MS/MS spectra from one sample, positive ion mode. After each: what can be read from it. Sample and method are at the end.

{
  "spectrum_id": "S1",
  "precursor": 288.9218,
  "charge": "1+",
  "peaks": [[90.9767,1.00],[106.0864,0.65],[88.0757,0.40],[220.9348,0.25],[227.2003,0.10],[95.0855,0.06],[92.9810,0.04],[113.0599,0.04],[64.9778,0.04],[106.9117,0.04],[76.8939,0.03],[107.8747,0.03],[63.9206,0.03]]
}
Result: Reads as inorganic or metal-containing ion. (p = 0.80). RT = 4.8 min

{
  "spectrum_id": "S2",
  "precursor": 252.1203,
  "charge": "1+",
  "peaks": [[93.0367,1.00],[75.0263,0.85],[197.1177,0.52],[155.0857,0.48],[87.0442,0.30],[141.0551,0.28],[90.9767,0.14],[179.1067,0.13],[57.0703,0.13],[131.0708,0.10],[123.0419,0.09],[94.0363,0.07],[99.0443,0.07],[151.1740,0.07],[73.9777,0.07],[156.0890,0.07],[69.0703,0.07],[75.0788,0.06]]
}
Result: Small ions: 141.0551 C7H9O3+, 87.0442 C4H7O2+, 57.0703 C4H9+. No confident formula. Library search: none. RT = 5.0 min

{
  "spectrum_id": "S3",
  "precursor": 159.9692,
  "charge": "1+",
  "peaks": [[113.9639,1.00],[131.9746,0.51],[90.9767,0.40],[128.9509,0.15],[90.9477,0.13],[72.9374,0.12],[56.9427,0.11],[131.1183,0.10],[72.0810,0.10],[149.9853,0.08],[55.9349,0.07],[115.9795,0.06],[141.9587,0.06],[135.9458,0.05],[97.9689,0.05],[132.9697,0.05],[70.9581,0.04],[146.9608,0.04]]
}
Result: Reads as inorganic or metal-containing ion. (p = 0.80). RT = 5.3 min

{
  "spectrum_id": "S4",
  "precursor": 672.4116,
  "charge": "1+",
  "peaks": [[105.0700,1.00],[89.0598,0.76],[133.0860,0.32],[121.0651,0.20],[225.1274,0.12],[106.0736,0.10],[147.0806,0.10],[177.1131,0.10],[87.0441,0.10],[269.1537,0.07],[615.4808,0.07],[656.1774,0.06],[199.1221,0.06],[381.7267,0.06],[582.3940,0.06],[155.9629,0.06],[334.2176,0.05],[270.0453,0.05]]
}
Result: Small ions: 133.0860 C6H13O3+, 105.0700 C8H9+, 89.0598 C4H9O2+. Often a marker: 133.0860 (polyethylene glycol unit), 89.0598 (polyethylene glycol unit); isomers are possible. No confident formula. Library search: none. RT = 5.6 min

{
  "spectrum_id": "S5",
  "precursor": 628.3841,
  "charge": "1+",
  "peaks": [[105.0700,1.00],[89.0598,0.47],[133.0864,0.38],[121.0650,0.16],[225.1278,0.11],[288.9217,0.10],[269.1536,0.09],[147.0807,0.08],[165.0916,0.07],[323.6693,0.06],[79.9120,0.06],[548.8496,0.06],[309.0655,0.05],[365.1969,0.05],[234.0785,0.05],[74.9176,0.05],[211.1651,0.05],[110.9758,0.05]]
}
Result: Small ions: 133.0864 C6H13O3+, 105.0700 C8H9+, 89.0598 C4H9O2+. Often a marker: 133.0864 (polyethylene glycol unit), 89.0598 (polyethylene glycol unit); isomers are possible. Candidate ion formulas, none certain: C36H54NO8+ 0.46. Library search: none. RT = 5.6 min

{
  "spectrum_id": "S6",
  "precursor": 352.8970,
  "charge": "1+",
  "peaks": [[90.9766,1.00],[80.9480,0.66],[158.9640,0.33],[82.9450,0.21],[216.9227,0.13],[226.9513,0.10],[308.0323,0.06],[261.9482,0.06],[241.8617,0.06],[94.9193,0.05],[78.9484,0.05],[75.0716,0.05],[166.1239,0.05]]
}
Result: Reads as inorganic or metal-containing ion. (p = 0.80). RT = 5.8 min

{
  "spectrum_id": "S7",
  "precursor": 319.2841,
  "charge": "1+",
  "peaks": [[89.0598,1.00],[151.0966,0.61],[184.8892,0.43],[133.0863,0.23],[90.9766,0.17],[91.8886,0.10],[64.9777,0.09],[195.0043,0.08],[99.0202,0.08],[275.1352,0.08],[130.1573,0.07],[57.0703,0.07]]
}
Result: Main product ions: 151.0966 C6H15O4+, 57.0703 C4H9+. [M+H]+ of C18H38O4; a weak lead is Triethylene Glycol Monododecyl Ether, CCCCCCCCCCCCOCCOCCOCCO or something close to it. Class: Organooxygen compounds. (p = 0.67). RT = 6.0 min.
Structure candidates for C18H38O4 [M+H]+, most likely first: 67% Triethylene Glycol Monododecyl Ether, CCCCCCCCCCCCOCCOCCOCCO | 33% not listed

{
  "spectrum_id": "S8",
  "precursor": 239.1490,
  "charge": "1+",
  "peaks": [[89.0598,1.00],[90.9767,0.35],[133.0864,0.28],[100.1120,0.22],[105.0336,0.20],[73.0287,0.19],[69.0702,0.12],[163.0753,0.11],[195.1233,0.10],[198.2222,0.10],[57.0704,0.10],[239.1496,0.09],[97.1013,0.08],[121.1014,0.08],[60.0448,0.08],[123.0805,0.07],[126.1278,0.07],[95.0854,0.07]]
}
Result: Fragments: 195.1233 C8H19O5+, 133.0864 C6H13O3+, 105.0336 C7H5O+, 89.0598 C4H9O2+, 73.0287 C3H5O2+, 69.0702 C5H9+. [M+H]+ of C10H22O6; a weak lead is pentaethylene glycol, OCCOCCOCCOCCOCCO or something close to it. (p = 0.58). RT = 6.0 min.
Structure candidates for C10H22O6 [M+H]+, most likely first: 43% pentaethylene glycol, OCCOCCOCCOCCOCCO | 57% not listed

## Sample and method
Acquired on: Q Exactive
Study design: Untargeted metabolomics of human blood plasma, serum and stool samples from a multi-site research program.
Sample: run type: blank
Title: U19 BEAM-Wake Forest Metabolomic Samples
